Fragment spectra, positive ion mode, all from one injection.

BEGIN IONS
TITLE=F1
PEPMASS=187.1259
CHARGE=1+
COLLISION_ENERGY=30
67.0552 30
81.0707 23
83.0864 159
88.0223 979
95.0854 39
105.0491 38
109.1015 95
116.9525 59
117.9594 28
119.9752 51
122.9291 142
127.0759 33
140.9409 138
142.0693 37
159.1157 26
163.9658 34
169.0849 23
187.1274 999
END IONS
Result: [M+H]+ of C9H18N2S; best candidate, uncertain: 3-cyclohexyl-1,1-dimethylthiourea, CN(C)C(=S)NC1CCCCC1. Estimated probability 0.61. Observed at 14.4 min.
Candidates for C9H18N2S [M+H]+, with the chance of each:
  3-cyclohexyl-1,1-dimethylthiourea, CN(C)C(=S)NC1CCCCC1, p=61%
  not listed, p=39%
Assigned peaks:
  83.0864: C6H11+ (loss of C3H8N2S)
  88.0223: C3H6NS+ (loss of C6H13N)
  95.0854: C7H11+ (loss of C2H8N2S)
  109.1015: C8H13+ (loss of CH6N2S)
  187.1274: C9H19N2S+ (precursor)

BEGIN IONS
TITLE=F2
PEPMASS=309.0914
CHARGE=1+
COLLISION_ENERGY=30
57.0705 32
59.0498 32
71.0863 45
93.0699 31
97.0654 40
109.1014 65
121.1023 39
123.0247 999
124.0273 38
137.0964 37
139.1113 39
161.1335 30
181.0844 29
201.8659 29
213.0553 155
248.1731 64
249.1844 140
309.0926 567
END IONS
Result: C19H14FO3+; most likely C19H13FO3 as [M+H]+. No structure assigned. Estimated probability 0.76. Observed at 14.4 min.
Candidates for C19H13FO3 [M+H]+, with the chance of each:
  (4-fluorophenyl)-[4-(4-hydroxyphenoxy)phenyl]methanone, O=C(c1ccc(F)cc1)c1ccc(Oc2ccc(O)cc2)cc1, p=13%
  not listed, p=87%
Assigned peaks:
  123.0247: C7H4FO+ (loss of C12H10O2)
  213.0553: C13H9O3+ (loss of C6H5F)
  309.0926: C19H14FO3+ (precursor)

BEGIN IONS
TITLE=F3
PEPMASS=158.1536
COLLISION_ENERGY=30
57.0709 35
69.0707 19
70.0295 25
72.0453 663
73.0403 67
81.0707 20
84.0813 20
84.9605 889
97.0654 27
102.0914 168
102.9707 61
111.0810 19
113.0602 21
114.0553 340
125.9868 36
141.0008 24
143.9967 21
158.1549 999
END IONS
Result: C9H20NO+; most likely C9H19NO as [M+H]+. No structure assigned. Observed at 14.4 min.

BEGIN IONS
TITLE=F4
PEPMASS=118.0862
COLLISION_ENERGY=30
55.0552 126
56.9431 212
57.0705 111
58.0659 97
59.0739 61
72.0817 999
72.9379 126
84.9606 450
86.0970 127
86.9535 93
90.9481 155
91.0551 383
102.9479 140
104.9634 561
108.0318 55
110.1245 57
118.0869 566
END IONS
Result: Ion formula C5H12NO2+; adduct and structure open. Observed at 14.4 min.

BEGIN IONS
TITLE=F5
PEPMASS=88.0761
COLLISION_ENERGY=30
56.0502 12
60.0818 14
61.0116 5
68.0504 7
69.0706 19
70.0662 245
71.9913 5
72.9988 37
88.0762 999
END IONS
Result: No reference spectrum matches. No formula scored well. Mass differences fit H2O to 70.0662. Observed at 14.4 min.

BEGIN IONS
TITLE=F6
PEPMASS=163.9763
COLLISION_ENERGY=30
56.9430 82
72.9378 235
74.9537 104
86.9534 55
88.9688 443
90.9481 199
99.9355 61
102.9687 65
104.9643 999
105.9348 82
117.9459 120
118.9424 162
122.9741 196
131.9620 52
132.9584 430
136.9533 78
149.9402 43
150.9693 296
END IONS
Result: Reads as inorganic or metal-containing ion. Estimated probability 0.80. Observed at 14.4 min.

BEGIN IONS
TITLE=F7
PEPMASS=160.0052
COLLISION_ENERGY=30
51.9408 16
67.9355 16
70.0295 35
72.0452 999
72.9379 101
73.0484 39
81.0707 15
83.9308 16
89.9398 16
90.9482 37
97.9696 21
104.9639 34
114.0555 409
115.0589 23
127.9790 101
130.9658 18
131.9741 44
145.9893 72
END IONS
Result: Reads as inorganic or metal-containing ion. Estimated probability 0.80. Observed at 14.4 min.

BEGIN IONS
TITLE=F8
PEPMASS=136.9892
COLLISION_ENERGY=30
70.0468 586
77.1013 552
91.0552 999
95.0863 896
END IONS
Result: Probably not a sample metabolite as such: iron adduct ion, FeC2H9O3+. A better scan would help confirm this. Estimated probability 0.93. Observed at 14.4 min.

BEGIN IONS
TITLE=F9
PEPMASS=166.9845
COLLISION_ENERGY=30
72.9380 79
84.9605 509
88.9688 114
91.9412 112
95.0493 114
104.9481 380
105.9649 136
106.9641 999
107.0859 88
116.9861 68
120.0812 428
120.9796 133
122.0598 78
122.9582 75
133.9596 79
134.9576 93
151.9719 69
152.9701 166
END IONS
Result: Reads as inorganic or metal-containing ion. Estimated probability 0.80. Observed at 14.4 min.

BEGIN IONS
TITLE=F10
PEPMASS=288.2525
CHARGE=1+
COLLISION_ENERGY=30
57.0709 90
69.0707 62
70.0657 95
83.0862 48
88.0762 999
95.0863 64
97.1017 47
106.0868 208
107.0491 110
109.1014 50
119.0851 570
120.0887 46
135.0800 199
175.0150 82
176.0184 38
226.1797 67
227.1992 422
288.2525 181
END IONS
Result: Likely Lauryl diethanolamide, CCCCCCCCCCCC(=O)N(CCO)CCO or a close isomer (C16H33NO3, [M+H]+). Estimated probability 0.81. Observed at 14.4 min.
Candidates, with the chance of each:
  Lauryl diethanolamide, CCCCCCCCCCCC(=O)N(CCO)CCO as [M+H]+, p=46%
  2-ethenoxyethyl dodecanoate, C=COCCOC(=O)CCCCCCCCCCC as [M+NH4]+, p=13%
  not listed, p=41%
Assigned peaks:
  57.0709: C4H9+
  69.0707: C5H9+
  70.0657: C4H8N+
  83.0862: C6H11+
  88.0762: C4H10NO+
  95.0863: C7H11+ (loss of C9H23NO3)
  97.1017: C7H13+ (loss of C9H21NO3)
  106.0868: C4H12NO2+ (loss of C12H22O)
  107.0491: C7H7O+ (loss of C9H27NO2)
  109.1014: C8H13+ (loss of C8H21NO3)
  119.0851: C9H11+ (loss of C7H23NO3)
  135.0800: C9H11O+ (loss of C7H23NO2)
  288.2525: C16H34NO3+ (precursor)

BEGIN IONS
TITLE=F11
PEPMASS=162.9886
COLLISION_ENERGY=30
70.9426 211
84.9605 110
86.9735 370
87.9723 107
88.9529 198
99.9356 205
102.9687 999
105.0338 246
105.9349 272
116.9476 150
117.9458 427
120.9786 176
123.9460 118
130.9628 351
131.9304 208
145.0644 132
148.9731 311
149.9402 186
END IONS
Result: Reads as inorganic or metal-containing ion. Estimated probability 0.80. Observed at 14.4 min.

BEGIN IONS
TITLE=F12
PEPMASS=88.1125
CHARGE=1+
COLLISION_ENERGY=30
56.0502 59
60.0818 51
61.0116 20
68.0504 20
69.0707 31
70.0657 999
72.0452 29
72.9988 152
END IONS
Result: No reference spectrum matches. No formula scored well. Observed at 14.4 min.

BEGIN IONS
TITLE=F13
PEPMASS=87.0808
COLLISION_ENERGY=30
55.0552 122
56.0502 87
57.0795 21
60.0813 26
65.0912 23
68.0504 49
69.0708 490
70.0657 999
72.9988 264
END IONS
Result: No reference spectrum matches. No formula scored well. Mass differences fit H2O to 69.0708, CH4O to 55.0552. By mass alone: 56.0502 C3H6N+. Observed at 14.4 min.

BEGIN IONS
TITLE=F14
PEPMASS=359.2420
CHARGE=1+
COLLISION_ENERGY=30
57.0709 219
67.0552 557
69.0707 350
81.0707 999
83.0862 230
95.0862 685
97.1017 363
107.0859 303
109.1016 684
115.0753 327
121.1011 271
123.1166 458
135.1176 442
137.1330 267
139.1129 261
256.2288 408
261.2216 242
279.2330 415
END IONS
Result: C19H35O6+; most likely C19H34O6 as [M+H]+. No structure assigned. Estimated probability 0.77. Observed at 14.4 min.
Assigned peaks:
  57.0709: C4H9+
  67.0552: C5H7+
  69.0707: C5H9+
  81.0707: C6H9+
  83.0862: C6H11+
  95.0862: C7H11+
  97.1017: C7H13+
  107.0859: C8H11+
  109.1016: C8H13+
  115.0753: C6H11O2+
  121.1011: C9H13+
  123.1166: C9H15+
  135.1176: C10H15+
  137.1330: C10H17+
  139.1129: C9H15O+
  261.2216: C18H29O+ (loss of CH6O5)
  279.2330: C18H31O2+ (loss of CH4O4)

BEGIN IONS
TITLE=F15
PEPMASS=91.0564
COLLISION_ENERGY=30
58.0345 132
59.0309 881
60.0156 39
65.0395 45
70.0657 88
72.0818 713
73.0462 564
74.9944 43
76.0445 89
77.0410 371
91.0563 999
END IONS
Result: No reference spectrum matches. No formula scored well. Mass differences fit H2O to 73.0462, CH4O to 59.0309. Observed at 14.4 min.

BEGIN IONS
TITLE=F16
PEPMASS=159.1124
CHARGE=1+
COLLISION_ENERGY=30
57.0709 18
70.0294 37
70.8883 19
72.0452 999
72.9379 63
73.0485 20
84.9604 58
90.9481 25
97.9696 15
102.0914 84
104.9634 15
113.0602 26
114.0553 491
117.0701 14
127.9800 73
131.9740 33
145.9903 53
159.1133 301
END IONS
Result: [M+H]+ of C7H14N2O2; best candidate, uncertain: N,N-dimethylmorpholine-4-carboxamide, CN(C)C(=O)N1CCOCC1. Estimated probability 0.55. Observed at 14.4 min.
Candidates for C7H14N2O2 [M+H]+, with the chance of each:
  N,N-dimethylmorpholine-4-carboxamide, CN(C)C(=O)N1CCOCC1, p=55%
  not listed, p=45%
Assigned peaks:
  72.0452: C3H6NO+ (loss of C4H9NO)
  102.0914: C5H12NO+ (loss of C2H3NO)
  114.0553: C5H8NO2+ (loss of C2H7N)
  159.1133: C7H15N2O2+ (precursor)

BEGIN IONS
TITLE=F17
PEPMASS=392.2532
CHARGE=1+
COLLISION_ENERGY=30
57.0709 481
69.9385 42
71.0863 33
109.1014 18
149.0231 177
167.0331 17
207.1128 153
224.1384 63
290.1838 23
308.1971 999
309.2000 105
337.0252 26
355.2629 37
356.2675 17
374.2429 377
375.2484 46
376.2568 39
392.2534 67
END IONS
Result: C21H34N3O4+; most likely C21H33N3O4 as [M+H]+. No structure assigned. A better scan would help confirm this. Estimated probability 0.81. Observed at 14.4 min.
Candidates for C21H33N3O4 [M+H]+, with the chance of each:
  CC(C)(C)C(=O)Nc1cc(NC(=O)C(C)(C)C)c(O)c(NC(=O)C(C)(C)C)c1 (in silico), p=16%
  not listed, p=84%
Assigned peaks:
  57.0709: C4H9+
  149.0231: C8H5O3+
  207.1128: C11H15N2O2+ (loss of C10H19NO2)
  308.1971: C16H26N3O3+ (loss of C5H8O)
  392.2534: C21H34N3O4+ (precursor)

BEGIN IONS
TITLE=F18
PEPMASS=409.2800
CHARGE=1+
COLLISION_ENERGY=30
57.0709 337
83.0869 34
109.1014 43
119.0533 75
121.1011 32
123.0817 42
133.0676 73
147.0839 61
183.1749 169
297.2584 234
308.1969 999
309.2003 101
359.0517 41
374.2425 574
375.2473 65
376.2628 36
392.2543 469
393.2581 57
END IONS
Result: Tentative composition C21H37N4O4+. Estimated probability 0.57. Observed at 14.4 min.
Assigned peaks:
  57.0709: C4H9+
  109.1014: C8H13+
  123.0817: C8H11O+
  183.1749: C12H23O+
  308.1969: C16H26N3O3+ (loss of C5H11NO)
  392.2543: C21H34N3O4+ (loss of NH3)

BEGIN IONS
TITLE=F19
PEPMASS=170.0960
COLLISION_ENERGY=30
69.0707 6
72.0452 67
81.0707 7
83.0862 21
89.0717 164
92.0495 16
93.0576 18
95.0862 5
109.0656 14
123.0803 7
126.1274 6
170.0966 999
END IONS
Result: Ion formula C12H12N+; adduct and structure open. Observed at 14.4 min.

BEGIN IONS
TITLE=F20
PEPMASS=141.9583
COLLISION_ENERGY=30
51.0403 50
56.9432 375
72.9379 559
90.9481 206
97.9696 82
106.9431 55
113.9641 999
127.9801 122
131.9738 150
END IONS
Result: Reads as inorganic or metal-containing ion. Estimated probability 0.80. Observed at 14.4 min.

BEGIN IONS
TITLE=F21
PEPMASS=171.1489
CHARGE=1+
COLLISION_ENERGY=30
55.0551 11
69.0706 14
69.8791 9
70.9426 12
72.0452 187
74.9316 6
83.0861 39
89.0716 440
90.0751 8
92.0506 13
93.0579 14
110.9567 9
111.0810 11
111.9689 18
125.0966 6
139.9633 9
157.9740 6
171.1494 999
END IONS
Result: [M+H]+ of C9H18N2O; best candidate, uncertain: 3-Cyclohexyl-1,1-dimethylurea, CN(C)C(=O)NC1CCCCC1. Estimated probability 0.65. Observed at 14.4 min.
Candidates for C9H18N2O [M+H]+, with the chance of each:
  3-Cyclohexyl-1,1-dimethylurea, CN(C)C(=O)NC1CCCCC1, p=65%
  not listed, p=35%
Assigned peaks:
  72.0452: C3H6NO+ (loss of C6H13N)
  83.0861: C6H11+ (loss of C3H8N2O)
  89.0716: C3H9N2O+ (loss of C6H10)
  171.1494: C9H19N2O+ (precursor)

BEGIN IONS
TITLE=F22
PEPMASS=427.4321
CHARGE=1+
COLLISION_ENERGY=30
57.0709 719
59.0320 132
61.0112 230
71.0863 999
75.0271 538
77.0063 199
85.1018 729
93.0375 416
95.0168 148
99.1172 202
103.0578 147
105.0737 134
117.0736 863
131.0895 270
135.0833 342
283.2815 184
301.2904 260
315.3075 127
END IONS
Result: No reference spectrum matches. No formula scored well. By mass alone: 99.1172 C7H15+, 85.1018 C6H13+, 71.0863 C5H11+. Observed at 14.4 min.

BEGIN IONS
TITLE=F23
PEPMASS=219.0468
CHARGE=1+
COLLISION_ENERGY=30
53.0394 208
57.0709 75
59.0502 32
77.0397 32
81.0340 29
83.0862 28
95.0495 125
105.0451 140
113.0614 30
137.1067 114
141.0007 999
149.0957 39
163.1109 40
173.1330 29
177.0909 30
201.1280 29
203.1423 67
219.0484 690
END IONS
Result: Likely Diphenylsulfone, O=S(=O)(c1ccccc1)c1ccccc1 (C12H10O2S, [M+H]+). Class: Benzene and substituted derivatives. A better scan would help confirm this. Estimated probability 0.84. Observed at 14.4 min.
Candidates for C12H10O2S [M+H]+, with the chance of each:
  Diphenylsulfone, O=S(=O)(c1ccccc1)c1ccccc1, p=84%
  not listed, p=16%
Assigned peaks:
  53.0394: C4H5+ (loss of C8H6O2S)
  95.0495: C6H7O+ (loss of C6H4OS)
  141.0007: C6H5O2S+ (loss of C6H6)
  219.0484: C12H11O2S+ (precursor)

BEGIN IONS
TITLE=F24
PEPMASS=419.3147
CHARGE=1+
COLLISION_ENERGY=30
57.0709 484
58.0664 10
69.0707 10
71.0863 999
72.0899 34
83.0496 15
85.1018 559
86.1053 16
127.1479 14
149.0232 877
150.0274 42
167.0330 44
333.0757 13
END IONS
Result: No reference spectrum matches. No formula scored well. By mass alone: 85.1018 C6H13+, 71.0863 C5H11+. Observed at 14.5 min.

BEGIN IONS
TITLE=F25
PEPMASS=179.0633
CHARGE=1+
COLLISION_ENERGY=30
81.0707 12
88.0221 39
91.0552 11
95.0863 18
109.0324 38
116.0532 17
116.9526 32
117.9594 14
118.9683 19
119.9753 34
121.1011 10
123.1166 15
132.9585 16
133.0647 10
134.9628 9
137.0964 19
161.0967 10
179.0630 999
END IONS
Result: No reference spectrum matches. No formula scored well. By mass alone: 91.0552 C7H7+. Commonly read as 91.0552 (benzyl or tropylium), though other structures fit. Observed at 14.5 min.

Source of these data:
Sample origin: Homo sapiens
Mass spectrometer: Agilent 6545 QTOF
Strain: MDA-MB-231
Extract: 80% methanol
Material: breast cancer cells
Genotype: KDM2B knockdown (shKDM2B)
Sample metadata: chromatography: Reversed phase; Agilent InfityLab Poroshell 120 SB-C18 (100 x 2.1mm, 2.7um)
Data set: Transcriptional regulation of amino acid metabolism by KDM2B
